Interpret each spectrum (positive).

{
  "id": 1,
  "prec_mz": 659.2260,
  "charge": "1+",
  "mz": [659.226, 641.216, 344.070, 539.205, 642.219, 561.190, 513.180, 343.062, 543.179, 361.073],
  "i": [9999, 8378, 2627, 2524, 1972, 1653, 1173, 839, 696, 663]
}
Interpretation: Mass differences fit H2O to 641.216. Formula candidates: C35H35N2O11+ 0.26. RT = 3.9 min

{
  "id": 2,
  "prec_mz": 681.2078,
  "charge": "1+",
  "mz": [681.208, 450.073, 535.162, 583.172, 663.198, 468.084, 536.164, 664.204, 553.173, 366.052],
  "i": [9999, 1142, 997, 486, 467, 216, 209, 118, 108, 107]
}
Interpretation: Mass differences fit H2O to 663.198. Formula candidates: C37H33N2O11+ 0.28. RT = 3.9 min

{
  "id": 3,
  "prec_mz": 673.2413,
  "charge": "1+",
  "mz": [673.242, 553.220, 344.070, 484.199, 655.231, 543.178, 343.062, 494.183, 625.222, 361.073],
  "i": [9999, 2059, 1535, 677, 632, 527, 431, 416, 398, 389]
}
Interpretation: Best ion formula, uncertain: C32H38N6NaO7S+. RT = 4.1 min.
Peaks: 625.222 C31H34N6NaO5S+; 655.231 C32H36N6NaO6S+; 673.242 C32H38N6NaO7S+ precursor

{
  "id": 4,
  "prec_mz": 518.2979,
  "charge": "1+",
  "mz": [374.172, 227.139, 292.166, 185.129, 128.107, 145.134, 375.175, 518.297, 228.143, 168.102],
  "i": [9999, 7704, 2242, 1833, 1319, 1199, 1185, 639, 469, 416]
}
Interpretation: Best ion formula, uncertain: C26H40N5O6+. RT = 4.1 min.
Peaks: 128.107 C7H14NO+; 145.134 C7H17N2O+; 168.102 C9H14NO2+; 185.129 C9H17N2O2+; 227.139 C11H19N2O3+; 292.166 C15H22N3O3+; 374.172 C19H24N3O5+; 518.297 C26H40N5O6+ precursor

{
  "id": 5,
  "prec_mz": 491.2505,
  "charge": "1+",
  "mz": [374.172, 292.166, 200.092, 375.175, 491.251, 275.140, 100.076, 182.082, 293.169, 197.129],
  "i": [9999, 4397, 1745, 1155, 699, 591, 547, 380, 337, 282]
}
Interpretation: Fragments with one fitting formula: 100.076 C5H10NO+. Formula candidates: C24H35N4O7+ 0.27. RT = 4.2 min

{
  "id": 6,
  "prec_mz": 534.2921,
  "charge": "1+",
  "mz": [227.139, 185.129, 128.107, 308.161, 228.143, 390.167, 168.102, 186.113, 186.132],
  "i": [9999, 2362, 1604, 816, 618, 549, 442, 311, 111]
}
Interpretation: Likely formula C26H39N5O7 ([M+H]+, ion C26H40N5O7+). RT = 4.2 min.
Ranked candidates for C26H39N5O7 [M+H]+: CC(=O)NCCCCCNC(=O)CCC(=O)N(O)CCCCCNC(=O)C1COC(c2ccccc2O)=N1 (in silico), p=0.16; something else, p=0.84
Peaks: 128.107 C7H14NO+; 168.102 C9H14NO2+; 185.129 C9H17N2O2+; 227.139 C11H19N2O3+; 308.161 C15H22N3O4+; 390.167 C19H24N3O6+

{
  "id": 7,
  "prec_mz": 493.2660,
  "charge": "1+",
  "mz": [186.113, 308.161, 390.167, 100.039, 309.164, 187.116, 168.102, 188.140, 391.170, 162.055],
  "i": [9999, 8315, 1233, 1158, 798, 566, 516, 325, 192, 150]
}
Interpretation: Best ion formula, uncertain: C24H37N4O7+. RT = 4.3 min.
Peaks: 100.039 C4H6NO2+; 168.102 C9H14NO2+; 186.113 C9H16NO3+; 308.161 C15H22N3O4+; 390.167 C19H24N3O6+

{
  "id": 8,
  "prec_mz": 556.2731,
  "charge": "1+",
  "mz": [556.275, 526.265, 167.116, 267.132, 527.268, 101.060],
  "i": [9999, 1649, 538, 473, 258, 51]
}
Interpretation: Likely formula C26H39N5O7 ([M+Na]+, ion C26H39N5NaO7+). Another ion of the same compound would help confirm this. RT = 4.3 min.
Peaks: 167.116 C7H16N2NaO+; 267.132 C11H20N2NaO4+; 526.265 C25H37N5NaO6+; 556.275 C26H39N5NaO7+ precursor

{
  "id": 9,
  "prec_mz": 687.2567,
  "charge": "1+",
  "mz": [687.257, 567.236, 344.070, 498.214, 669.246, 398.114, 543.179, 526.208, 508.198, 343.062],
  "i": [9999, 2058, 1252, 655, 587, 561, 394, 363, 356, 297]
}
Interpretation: Mass differences fit H2O to 669.246. Formula candidates: C34H40FN2O12+ 0.83; C37H39N2O11+ 0.11. If right, neutral C34H39FN2O12, [M+H]+. RT = 4.3 min

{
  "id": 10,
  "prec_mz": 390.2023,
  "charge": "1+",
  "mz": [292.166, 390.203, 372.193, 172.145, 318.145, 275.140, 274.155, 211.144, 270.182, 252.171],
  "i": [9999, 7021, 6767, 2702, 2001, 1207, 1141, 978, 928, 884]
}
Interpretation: Likely formula C20H27N3O5 ([M+H]+, ion C20H28N3O5+). RT = 4.3 min.
Peaks: 172.145 C8H18N3O+; 211.144 C11H19N2O2+; 252.171 C13H22N3O2+; 270.182 C13H24N3O3+; 274.155 C15H20N3O2+; 275.140 C15H19N2O3+; 292.166 C15H22N3O3+; 318.145 C16H20N3O4+; 372.193 C20H26N3O4+; 390.203 C20H28N3O5+ precursor

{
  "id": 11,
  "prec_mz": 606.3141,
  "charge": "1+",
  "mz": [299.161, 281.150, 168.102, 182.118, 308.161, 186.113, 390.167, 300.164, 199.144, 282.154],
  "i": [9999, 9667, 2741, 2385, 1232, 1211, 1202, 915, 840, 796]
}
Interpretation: Likely formula C29H43N5O9 ([M+H]+, ion C29H44N5O9+). RT = 4.3 min.
Peaks: 168.102 C9H14NO2+; 182.118 C10H16NO2+; 186.113 C9H16NO3+; 199.144 C10H19N2O2+; 281.150 C14H21N2O4+; 299.161 C14H23N2O5+; 308.161 C15H22N3O4+; 390.167 C19H24N3O6+

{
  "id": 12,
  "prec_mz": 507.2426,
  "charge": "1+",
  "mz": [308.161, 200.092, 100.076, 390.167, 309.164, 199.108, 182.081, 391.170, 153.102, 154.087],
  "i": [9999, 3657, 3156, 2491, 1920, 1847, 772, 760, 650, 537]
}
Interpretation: Fragments with one fitting formula: 154.087 C8H12NO2+, 153.102 C8H13N2O+, 100.076 C5H10NO+. RT = 4.3 min

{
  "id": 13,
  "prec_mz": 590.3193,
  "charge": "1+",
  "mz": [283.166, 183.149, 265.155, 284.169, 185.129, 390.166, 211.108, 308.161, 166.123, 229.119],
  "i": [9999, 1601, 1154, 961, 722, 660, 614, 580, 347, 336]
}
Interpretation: Likely formula C29H43N5O8 ([M+H]+, ion C29H44N5O8+). This scan alone may not settle the call. RT = 4.4 min.
Peaks: 183.149 C10H19N2O+; 185.129 C9H17N2O2+; 211.108 C10H15N2O3+; 265.155 C14H21N2O3+; 283.166 C14H23N2O4+; 308.161 C15H22N3O4+; 390.166 C19H24N3O6+

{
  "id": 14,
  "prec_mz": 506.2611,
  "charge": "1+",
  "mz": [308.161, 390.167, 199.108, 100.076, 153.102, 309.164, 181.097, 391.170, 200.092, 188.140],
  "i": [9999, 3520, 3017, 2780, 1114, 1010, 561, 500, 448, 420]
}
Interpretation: Fragments with one fitting formula: 153.102 C8H13N2O+, 100.076 C5H10NO+. Formula candidates: C24H36N5O7+ 0.11. RT = 4.4 min

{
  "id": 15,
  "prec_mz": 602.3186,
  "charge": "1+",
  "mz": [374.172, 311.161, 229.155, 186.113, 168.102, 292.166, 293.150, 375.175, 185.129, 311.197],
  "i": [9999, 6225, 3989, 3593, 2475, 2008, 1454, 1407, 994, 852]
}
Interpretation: Likely formula C30H43N5O8 ([M+H]+, ion C30H44N5O8+). RT = 4.4 min.
Peaks: 168.102 C9H14NO2+; 185.129 C9H17N2O2+; 186.113 C9H16NO3+; 229.155 C11H21N2O3+; 292.166 C15H22N3O3+; 293.150 C15H21N2O4+; 311.161 C15H23N2O5+; 311.197 C16H27N2O4+; 374.172 C19H24N3O5+

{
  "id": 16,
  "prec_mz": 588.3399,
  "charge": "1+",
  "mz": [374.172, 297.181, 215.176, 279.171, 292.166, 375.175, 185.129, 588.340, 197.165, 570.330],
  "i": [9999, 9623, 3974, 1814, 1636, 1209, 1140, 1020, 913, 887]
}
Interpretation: Likely formula C30H45N5O7 ([M+H]+, ion C30H46N5O7+). RT = 4.4 min.
Peaks: 185.129 C9H17N2O2+; 197.165 C11H21N2O+; 215.176 C11H23N2O2+; 279.171 C15H23N2O3+; 292.166 C15H22N3O3+; 297.181 C15H25N2O4+; 374.172 C19H24N3O5+; 570.330 C30H44N5O6+; 588.340 C30H46N5O7+ precursor

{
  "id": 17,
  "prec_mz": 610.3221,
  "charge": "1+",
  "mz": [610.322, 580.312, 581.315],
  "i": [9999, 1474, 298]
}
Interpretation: Best ion formula, uncertain: C30H45N5NaO7+. RT = 4.4 min.
Peaks: 580.312 C29H43N5NaO6+; 610.322 C30H45N5NaO7+ precursor

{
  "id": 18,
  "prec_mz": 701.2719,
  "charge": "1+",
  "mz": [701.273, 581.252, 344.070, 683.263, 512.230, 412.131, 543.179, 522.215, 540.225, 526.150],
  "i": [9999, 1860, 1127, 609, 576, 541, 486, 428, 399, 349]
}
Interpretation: Mass differences fit H2O to 683.263. Formula candidates: C35H42FN2O12+ 0.45; C38H41N2O11+ 0.09. RT = 4.5 min

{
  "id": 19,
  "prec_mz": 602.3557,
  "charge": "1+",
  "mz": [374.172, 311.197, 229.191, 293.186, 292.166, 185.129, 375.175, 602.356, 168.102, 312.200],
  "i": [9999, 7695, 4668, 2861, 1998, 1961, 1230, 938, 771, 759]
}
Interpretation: Not annotated. RT = 4.6 min

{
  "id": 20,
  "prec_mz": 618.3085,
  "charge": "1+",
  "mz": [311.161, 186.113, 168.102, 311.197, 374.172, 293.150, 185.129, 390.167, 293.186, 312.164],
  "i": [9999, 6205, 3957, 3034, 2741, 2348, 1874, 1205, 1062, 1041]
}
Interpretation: Likely formula C30H43N5O9 ([M+H]+, ion C30H44N5O9+). RT = 4.6 min.
Peaks: 168.102 C9H14NO2+; 185.129 C9H17N2O2+; 186.113 C9H16NO3+; 293.150 C15H21N2O4+; 293.186 C16H25N2O3+; 311.161 C15H23N2O5+; 311.197 C16H27N2O4+; 374.172 C19H24N3O5+; 390.167 C19H24N3O6+

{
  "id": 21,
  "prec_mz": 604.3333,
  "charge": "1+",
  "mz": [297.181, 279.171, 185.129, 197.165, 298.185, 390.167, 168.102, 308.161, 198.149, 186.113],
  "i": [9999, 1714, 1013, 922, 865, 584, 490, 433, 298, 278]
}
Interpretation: Likely formula C30H45N5O8 ([M+H]+, ion C30H46N5O8+). Another ion of the same compound would help confirm this. RT = 4.6 min.
Peaks: 168.102 C9H14NO2+; 185.129 C9H17N2O2+; 197.165 C11H21N2O+; 279.171 C15H23N2O3+; 297.181 C15H25N2O4+; 308.161 C15H22N3O4+; 390.167 C19H24N3O6+

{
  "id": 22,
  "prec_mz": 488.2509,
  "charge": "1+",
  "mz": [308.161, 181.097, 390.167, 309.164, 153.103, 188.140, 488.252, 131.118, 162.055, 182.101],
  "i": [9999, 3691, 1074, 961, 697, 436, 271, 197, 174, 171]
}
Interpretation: Fragments with one fitting formula: 153.103 C8H13N2O+. Formula candidates: C24H34N5O6+ 0.15. RT = 4.6 min

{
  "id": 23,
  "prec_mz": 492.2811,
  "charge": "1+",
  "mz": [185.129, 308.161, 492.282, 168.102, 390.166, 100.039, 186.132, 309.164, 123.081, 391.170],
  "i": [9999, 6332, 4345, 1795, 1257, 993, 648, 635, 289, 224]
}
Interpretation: Fragments with one fitting formula: 100.039 C4H6NO2+. RT = 4.7 min

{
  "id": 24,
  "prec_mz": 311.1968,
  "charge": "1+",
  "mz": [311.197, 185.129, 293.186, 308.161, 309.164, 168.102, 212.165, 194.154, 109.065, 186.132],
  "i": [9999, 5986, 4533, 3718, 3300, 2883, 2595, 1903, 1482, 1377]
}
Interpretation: Best ion formula, uncertain: C16H27N2O4+. RT = 4.7 min.
Peaks: 109.065 C7H9O+; 168.102 C9H14NO2+; 185.129 C9H17N2O2+; 194.154 C12H20NO+; 212.165 C12H22NO2+; 293.186 C16H25N2O3+; 311.197 C16H27N2O4+ precursor

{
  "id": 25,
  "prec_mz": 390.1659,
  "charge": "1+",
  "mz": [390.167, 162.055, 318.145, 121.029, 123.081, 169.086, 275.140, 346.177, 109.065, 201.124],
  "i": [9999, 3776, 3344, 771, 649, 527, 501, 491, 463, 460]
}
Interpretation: Best ion formula, uncertain: C19H24N3O6+. RT = 4.7 min.
Peaks: 109.065 C7H9O+; 121.029 C7H5O2+; 123.081 C8H11O+; 162.055 C9H8NO2+; 169.086 C9H13O3+; 201.124 C9H17N2O3+; 275.140 C15H19N2O3+; 318.145 C16H20N3O4+; 346.177 C18H24N3O4+; 390.167 C19H24N3O6+ precursor

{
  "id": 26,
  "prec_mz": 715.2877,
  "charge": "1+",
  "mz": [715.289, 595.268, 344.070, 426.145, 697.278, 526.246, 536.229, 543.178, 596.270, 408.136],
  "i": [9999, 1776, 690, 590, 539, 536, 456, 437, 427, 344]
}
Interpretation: Mass differences fit H2O to 697.278. Formula candidates: C36H44FN2O12+ 0.43. RT = 4.8 min

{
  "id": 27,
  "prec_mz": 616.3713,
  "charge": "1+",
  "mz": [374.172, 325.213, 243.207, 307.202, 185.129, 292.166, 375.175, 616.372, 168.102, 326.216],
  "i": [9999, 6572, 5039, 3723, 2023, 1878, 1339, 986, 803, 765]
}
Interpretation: Not annotated. RT = 4.8 min

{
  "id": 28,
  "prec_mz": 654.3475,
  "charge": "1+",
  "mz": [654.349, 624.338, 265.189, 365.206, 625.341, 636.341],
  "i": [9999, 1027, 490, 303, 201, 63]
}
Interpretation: Best ion formula, uncertain: C32H49N5NaO8+. RT = 4.9 min.
Peaks: 265.189 C13H26N2NaO2+; 624.338 C31H47N5NaO7+; 654.349 C32H49N5NaO8+ precursor

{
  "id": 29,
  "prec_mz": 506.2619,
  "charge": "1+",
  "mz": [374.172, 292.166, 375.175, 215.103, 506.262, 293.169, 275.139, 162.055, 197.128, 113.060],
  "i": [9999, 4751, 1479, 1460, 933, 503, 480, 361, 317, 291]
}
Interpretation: Unknown. RT = 5.0 min

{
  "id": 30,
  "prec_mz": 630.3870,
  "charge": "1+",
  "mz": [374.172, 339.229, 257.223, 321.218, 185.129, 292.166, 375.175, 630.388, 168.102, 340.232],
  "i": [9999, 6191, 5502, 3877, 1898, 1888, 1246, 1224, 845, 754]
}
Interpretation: Unknown. RT = 5.1 min

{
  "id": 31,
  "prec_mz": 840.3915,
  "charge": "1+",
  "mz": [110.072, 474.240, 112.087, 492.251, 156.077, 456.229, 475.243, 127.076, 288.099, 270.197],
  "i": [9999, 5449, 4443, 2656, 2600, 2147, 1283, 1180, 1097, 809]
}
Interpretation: Fragments with one fitting formula: 127.076 C7H11O2+. RT = 5.2 min

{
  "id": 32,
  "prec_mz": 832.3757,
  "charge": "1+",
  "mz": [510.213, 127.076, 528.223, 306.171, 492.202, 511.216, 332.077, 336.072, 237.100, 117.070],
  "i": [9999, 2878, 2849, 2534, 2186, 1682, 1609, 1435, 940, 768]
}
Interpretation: Fragments with one fitting formula: 127.076 C7H11O2+, 117.070 C9H9+. RT = 6.0 min

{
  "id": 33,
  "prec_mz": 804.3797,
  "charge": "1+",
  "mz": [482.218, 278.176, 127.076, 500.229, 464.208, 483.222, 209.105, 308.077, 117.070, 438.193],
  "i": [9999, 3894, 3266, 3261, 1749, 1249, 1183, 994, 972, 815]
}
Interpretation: Fragments with one fitting formula: 127.076 C7H11O2+, 117.070 C9H9+. RT = 6.0 min

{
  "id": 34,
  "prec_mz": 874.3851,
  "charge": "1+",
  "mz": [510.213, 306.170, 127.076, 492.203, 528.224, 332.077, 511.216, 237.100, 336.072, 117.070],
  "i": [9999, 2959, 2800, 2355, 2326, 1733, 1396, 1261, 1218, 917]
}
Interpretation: Fragments with one fitting formula: 127.076 C7H11O2+, 117.070 C9H9+. RT = 6.5 min

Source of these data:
Source: Streptomyces sp.
Mass spectrometer: Q Exactive
Study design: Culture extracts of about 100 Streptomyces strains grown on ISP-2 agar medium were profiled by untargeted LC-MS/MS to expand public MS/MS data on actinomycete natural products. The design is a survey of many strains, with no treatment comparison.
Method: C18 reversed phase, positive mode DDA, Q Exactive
Material: culture extract
Time: 14 days
Medium: ISP-2 agar
Extract: methanol
Dataset: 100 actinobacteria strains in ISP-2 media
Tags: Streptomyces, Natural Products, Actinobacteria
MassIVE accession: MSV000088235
